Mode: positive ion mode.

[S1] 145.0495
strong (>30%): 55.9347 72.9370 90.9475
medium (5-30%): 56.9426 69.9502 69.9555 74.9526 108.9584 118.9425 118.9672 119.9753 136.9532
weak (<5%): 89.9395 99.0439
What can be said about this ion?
Ion formula probably C6H9O4+. The call may need more than this one scan. Much of the strong signal is not assigned to this ion.

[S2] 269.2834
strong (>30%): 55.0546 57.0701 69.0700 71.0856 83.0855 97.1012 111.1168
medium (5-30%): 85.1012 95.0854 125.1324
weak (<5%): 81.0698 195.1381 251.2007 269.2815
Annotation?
Tentatively the lipid FOH 18:1 (C18H36O, [M+H]+). (p = 0.58).
Assigned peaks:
  269.2815: precursor
  125.1324: C9H17+
  111.1168: C8H15+
  97.1012: C7H13+
  95.0854: C7H11+
  85.1012: C6H13+
  83.0855: C6H11+
  81.0698: C6H9+
  71.0856: C5H11+
  69.0700: C5H9+
  57.0701: C4H9+
  55.0546: C4H7+

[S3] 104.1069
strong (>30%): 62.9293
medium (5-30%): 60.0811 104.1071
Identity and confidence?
Composition C5H14NO+; not identified further. Much of the strong signal is not assigned to this ion.

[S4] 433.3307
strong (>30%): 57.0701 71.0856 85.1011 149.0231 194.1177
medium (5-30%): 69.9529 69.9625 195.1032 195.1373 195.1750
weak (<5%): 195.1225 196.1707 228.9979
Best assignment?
Tentatively CCCCCCCCCCOC(=O)c1ccccc1C(=O)OCCC(C)CC(C)(C)C or a related isomer (C27H44O4, [M+H]+). Class: Benzene and substituted derivatives. (p = 0.52).
Assigned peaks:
  195.1750: C13H23O+
  195.1373: C12H19O2+
  149.0231: C8H5O3+
  85.1011: C6H13+
  71.0856: C5H11+
  57.0701: C4H9+

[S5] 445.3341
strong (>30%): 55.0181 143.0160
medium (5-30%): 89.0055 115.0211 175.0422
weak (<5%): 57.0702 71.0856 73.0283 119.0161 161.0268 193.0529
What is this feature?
[M+H]+ of C25H48O4S; probably methyl 3-(3-octadecoxy-3-oxopropyl)sulfanylpropanoate, CCCCCCCCCCCCCCCCCCOC(=O)CCSCCC(=O)OC or a near isomer. (p = 0.77).
Assigned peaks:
  175.0422: C7H11O3S+
  143.0160: C6H7O2S+
  115.0211: C5H7OS+
  89.0055: C3H5OS+
  55.0181: C3H3O+
Ranked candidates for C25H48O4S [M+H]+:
  methyl 3-(3-octadecoxy-3-oxopropyl)sulfanylpropanoate, CCCCCCCCCCCCCCCCCCOC(=O)CCSCCC(=O)OC: 77%
  not listed: 23%

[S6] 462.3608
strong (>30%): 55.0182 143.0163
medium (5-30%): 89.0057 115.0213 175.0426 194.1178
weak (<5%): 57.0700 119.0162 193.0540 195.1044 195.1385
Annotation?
Ion formula probably C25H52NO4S+. (p = 0.60).
Assigned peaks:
  194.1178: C11H16NO2+
  175.0426: C7H11O3S+
  143.0163: C6H7O2S+
  115.0213: C5H7OS+
  89.0057: C3H5OS+
  55.0182: C3H3O+
Ranked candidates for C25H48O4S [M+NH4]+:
  methyl 3-(3-octadecoxy-3-oxopropyl)sulfanylpropanoate, CCCCCCCCCCCCCCCCCCOC(=O)CCSCCC(=O)OC: 50%
  not listed: 50%

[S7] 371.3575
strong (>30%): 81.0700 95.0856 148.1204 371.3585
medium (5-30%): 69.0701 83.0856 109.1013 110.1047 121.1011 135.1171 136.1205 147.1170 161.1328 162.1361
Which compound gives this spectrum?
Small ions: 161.1328 C12H17+, 147.1170 C11H15+, 135.1171 C10H15+, 121.1011 C9H13+, 109.1013 C8H13+, 95.0856 C7H11+, 83.0856 C6H11+, 81.0700 C6H9+, 69.0701 C5H9+.

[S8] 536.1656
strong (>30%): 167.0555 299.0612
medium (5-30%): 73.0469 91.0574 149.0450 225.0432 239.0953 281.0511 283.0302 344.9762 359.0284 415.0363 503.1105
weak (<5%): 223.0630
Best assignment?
Likely siloxane background ion. (p = 0.95).

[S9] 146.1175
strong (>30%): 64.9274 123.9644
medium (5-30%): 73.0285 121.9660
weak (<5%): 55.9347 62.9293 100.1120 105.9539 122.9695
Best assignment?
Ion formula probably C7H16NO2+. Much of the strong signal is not assigned to this ion.

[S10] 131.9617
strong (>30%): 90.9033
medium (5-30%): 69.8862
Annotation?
Likely inorganic or metal-containing ion. (p = 0.65).

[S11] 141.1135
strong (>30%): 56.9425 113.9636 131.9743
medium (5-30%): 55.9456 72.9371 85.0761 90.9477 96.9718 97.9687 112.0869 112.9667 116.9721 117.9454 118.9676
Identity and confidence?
Composition C6H13N4+; not identified further. Much of the strong signal is not assigned to this ion.

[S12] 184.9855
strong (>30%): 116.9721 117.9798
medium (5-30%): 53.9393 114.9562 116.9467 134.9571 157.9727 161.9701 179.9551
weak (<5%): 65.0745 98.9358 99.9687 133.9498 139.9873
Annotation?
Likely inorganic or metal-containing ion. (p = 0.65).

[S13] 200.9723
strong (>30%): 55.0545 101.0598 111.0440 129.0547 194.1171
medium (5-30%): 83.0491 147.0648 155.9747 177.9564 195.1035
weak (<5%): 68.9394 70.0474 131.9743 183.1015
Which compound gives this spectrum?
Not annotated.

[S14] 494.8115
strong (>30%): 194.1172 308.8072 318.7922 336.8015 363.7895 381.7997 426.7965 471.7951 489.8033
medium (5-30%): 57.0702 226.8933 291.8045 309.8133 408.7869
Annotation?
Likely inorganic or metal-containing ion. (p = 0.80).

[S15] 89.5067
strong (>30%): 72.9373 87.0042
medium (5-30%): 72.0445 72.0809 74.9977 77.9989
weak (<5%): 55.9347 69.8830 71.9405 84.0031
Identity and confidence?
No annotation.

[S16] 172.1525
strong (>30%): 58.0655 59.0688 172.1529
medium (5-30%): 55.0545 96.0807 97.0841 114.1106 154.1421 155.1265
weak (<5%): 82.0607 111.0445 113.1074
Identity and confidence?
Precursor loses NH3 to 155.1265.

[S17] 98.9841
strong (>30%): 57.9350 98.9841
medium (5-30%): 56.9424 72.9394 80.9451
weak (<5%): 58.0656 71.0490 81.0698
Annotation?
Likely inorganic or metal-containing ion. (p = 0.80).

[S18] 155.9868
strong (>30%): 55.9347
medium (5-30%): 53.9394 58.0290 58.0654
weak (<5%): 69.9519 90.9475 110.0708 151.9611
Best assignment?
Likely inorganic or metal-containing ion. (p = 0.80).

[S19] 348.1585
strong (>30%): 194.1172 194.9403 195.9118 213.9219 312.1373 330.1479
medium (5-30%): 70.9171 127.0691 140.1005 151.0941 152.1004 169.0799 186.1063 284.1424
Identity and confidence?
Precursor loses H2O to 330.1479, 2 H2O to 312.1373, CH2O2 + H2O to 284.1424. Tentative formulas, best first: C22H22NO3+ (score 0.64, explains 37%); C14H26N3O5S+ (score 0.14, explains 51%). If C22H22NO3+: main product ions: 330.1479 C22H20NO2+, 312.1373 C22H18NO+, 284.1424 C21H18N+, 194.1172 C11H16NO2+.

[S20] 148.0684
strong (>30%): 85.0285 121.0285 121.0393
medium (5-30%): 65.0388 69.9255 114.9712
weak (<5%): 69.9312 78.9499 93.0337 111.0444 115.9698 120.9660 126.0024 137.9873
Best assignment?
Unassigned.

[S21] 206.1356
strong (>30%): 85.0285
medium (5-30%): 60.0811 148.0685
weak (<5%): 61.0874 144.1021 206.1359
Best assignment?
No annotation.

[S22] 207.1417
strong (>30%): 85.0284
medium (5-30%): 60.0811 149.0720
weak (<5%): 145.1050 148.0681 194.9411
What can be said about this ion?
Tentative formulas, best first: C10H23O2S+ (score 0.28, explains 43%).

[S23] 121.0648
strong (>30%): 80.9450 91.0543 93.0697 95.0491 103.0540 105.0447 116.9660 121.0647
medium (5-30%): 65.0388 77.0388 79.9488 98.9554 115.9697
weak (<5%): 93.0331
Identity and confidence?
Ion formula probably C8H9O+. (p = 0.52).
Assigned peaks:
  121.0647: precursor
  103.0540: C8H7+
  95.0491: C6H7O+
  93.0697: C7H9+
  93.0331: C6H5O+
  91.0543: C7H7+
  77.0388: C6H5+
  65.0388: C5H5+

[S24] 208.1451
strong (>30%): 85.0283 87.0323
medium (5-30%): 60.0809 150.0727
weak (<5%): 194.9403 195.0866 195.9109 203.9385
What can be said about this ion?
Small ions: 60.0809 C3H10N+.

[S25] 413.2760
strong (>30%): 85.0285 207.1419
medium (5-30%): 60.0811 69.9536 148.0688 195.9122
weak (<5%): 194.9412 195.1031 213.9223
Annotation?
Possibly a dimer of the ion at 207.1419. Small ions: 85.0285 C4H5O2+, 60.0811 C3H10N+.

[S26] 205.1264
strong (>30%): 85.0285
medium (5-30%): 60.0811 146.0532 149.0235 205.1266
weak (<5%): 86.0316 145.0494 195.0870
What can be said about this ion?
Not annotated.

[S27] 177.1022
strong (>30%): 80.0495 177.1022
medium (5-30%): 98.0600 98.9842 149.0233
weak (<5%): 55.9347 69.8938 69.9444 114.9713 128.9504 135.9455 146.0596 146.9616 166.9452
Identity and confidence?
Likely cotinine, CN1C(=O)CCC1c1cccnc1 (C10H12N2O, [M+H]+). (p = 0.77).
Assigned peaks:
  177.1022: precursor
  146.0596: C9H8NO+
  98.0600: C5H8NO+
  80.0495: C5H6N+
Ranked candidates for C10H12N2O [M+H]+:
  cotinine, CN1C(=O)CCC1c1cccnc1: 77%
  not listed: 23%

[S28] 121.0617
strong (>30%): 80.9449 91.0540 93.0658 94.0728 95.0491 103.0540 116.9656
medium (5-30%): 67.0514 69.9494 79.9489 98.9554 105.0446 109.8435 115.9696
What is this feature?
Precursor loses CO to 93.0658. Small ions: 105.0446 C6H5N2+.

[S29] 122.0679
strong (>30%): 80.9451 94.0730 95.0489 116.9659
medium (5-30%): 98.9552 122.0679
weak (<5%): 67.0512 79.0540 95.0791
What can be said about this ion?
Precursor loses CO to 94.0730.
